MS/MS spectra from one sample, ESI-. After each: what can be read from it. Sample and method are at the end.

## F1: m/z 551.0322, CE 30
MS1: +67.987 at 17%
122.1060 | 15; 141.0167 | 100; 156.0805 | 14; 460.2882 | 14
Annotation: Probably not a sample metabolite as such: salt cluster ion, C14H21O14Na6-. This scan alone may not settle the call. Confidence 0.92. RT 24.3 min.

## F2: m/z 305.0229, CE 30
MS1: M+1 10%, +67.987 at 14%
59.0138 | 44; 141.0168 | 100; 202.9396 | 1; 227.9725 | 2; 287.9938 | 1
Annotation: Probably not a sample metabolite as such: salt cluster ion, C8H12O8Na3-. Confidence 0.97. RT 24.3 min.

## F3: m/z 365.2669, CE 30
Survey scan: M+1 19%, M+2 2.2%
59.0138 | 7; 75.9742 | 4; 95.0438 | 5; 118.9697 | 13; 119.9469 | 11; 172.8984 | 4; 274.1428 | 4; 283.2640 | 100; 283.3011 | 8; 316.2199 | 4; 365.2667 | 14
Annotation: Tentative composition C20H38NaO4-. This ion alone may not settle the call. Confidence 0.61. RT 24.3 min.
Peak assignments: 365.2667 = C20H38NaO4- precursor; 283.2640 = C18H35O2-; 59.0138 = C2H3O2-

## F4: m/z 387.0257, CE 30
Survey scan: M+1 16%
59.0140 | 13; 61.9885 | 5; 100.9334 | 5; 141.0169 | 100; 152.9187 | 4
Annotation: Probably not a sample metabolite as such: salt cluster ion, C10H15O10Na4-. Confidence 0.86. RT 24.3 min.

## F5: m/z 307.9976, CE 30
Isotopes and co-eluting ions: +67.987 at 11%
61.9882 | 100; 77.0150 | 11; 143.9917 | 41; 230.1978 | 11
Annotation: Probably not a sample metabolite as such: salt cluster ion, C6H9NO9Na3-. This scan alone may not settle the call. Confidence 0.95. RT 24.3 min.

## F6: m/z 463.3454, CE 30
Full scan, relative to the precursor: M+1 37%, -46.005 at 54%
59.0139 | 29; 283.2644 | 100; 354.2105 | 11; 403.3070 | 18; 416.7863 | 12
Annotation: Tentative formulas, best first: C25H51O5S- (score 0.13, explains 58%). RT 24.3 min.

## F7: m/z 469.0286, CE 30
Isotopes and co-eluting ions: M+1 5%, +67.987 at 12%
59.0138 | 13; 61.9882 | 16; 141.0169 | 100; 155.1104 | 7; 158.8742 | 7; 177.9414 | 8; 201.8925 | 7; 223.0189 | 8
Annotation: Probably not a sample metabolite as such: salt cluster ion, C12H18O12Na5-. Confidence 0.92. RT 24.3 min.

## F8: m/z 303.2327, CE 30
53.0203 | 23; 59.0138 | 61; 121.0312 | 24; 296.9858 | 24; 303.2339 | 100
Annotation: Composition C20H31O2-; not identified further. This scan alone may not settle the call. The spectrum may be mixed. RT 24.3 min.

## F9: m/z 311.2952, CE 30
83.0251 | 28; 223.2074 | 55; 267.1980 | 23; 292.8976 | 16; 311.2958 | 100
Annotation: Composition C20H39O2-; not identified further. The spectrum may be mixed. RT 24.3 min.

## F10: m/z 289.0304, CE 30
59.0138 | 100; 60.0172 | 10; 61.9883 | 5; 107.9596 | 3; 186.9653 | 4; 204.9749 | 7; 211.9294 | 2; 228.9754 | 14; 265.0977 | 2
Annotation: Unassigned. The spectrum may be mixed. RT 24.3 min.

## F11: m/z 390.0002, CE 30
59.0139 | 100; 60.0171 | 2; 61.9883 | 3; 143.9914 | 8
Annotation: Probably not a sample metabolite as such: salt cluster ion, C8H12NO11Na4-. Confidence 0.97. The spectrum may be mixed. RT 24.3 min.

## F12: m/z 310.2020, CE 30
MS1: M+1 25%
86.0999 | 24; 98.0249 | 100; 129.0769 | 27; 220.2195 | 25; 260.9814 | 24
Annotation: Tentative composition C17H28NO4-. Confidence 0.68. RT 24.3 min.
Peak assignments: 98.0249 = C4H4NO2-

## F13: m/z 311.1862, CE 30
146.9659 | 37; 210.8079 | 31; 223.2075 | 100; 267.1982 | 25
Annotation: [M-H]- of C17H28O5; best candidate, uncertain: COC(C)(C)CCCC(C)CC=C(C(=O)O)C(C)=CC(=O)O. Confidence 0.52. The spectrum may be mixed. RT 24.3 min.
Peak assignments: 223.2075 = C15H27O-
Chance of each structure for C17H28O5 [M-H]-: COC(C)(C)CCCC(C)CC=C(C(=O)O)C(C)=CC(=O)O, p=52%; 5-oxo-2-(1-oxododecan-2-yl)oxolane-2-carboxylic acid, CCCCCCCCCCC(C=O)C1(C(=O)O)CCC(=O)O1, p=5%; not listed, p=43%

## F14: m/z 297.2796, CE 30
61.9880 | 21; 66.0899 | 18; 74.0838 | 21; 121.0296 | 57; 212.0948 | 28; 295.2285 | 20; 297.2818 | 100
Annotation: Tentative composition C19H37O2-. The spectrum may be mixed. RT 24.3 min.

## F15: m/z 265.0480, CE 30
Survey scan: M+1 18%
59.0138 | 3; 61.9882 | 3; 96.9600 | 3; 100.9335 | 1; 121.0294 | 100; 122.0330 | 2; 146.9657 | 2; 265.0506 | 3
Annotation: Tentative formulas, best first: C9H14O7P- (score 0.77, explains 61%). The first would be C9H15O7P as [M-H]-. RT 24.3 min.

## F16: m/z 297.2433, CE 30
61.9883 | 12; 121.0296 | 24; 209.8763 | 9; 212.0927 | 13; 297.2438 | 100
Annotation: Tentative composition C18H33O3-. This scan alone may not settle the call. The spectrum may be mixed. RT 24.3 min.

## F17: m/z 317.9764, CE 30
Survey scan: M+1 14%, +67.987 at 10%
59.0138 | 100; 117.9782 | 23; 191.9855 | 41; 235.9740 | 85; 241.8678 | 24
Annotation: Probably not a sample metabolite as such: salt cluster ion, C6H11NO8PNaK-. This scan alone may not settle the call. Confidence 0.82. RT 24.3 min.

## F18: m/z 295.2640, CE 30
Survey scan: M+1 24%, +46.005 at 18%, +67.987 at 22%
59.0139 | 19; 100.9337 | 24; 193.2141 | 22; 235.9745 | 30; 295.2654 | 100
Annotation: Tentative composition C19H35O2-. This scan alone may not settle the call. RT 24.3 min.

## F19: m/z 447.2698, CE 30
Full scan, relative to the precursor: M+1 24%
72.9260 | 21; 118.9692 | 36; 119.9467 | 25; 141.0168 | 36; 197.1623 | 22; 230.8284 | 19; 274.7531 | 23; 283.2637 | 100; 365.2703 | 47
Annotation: Tentative formulas, best first: C23H44O4PS- (score 0.09, explains 44%). RT 24.3 min.

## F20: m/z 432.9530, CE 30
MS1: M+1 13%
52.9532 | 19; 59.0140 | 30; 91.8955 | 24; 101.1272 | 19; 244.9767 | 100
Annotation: Likely inorganic or metal-containing ion. Confidence 0.65. RT 24.3 min.

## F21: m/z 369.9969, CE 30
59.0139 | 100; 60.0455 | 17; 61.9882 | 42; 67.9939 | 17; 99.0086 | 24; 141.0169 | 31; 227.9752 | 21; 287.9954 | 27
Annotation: Probably not a sample metabolite as such: magnesium adduct ion, MgC16H9NO6Cl-. Confidence 0.51. The spectrum may be mixed. RT 24.4 min.

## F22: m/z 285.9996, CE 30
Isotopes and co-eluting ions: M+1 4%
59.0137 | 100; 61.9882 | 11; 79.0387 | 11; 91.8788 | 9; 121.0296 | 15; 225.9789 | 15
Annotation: Neutral losses: C2H4O2 to 225.9789. Tentative formulas, best first: C7H10Cl2N3O5- (score 0.34, explains 89%); C6H10ClN3O6P- (score 0.26, explains 89%); C5H10N3O7P2- (score 0.19, explains 89%). RT 24.4 min.

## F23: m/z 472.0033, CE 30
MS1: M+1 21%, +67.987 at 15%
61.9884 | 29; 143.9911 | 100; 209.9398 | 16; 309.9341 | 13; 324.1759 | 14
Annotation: Probably not a sample metabolite as such: salt cluster ion, C10H15NO13Na5-. This scan alone may not settle the call. Confidence 0.69. RT 24.4 min.

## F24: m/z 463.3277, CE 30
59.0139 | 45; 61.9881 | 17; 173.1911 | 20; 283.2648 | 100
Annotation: Tentative composition C24H47O8-. This ion alone may not settle the call. Confidence 0.73. The spectrum may be mixed. RT 24.4 min.
Peak assignments: 283.2648 = C18H35O2-; 173.1911 = C11H25O-; 59.0139 = C2H3O2-

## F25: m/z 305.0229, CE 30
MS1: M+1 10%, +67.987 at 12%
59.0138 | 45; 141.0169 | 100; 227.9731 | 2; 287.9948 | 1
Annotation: Probably not a sample metabolite as such: salt cluster ion, C8H12O8Na3-. Confidence 0.97. RT 24.4 min.

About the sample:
Source: Caenorhabditis elegans
Mass spectrometer: Thermo Orbitrap ID-X Tribrid
Preparation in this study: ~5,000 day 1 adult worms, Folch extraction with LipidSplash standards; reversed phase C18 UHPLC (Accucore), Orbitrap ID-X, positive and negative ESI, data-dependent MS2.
This injection: time: day 1 adult; medium: NGM plates with OP50, 51 mM NaCl; material: whole worms (day 1 adults); genotype: osm-8(dr170) ptr-23(dr180) double mutant; method: negative mode lipidomics, C18
Data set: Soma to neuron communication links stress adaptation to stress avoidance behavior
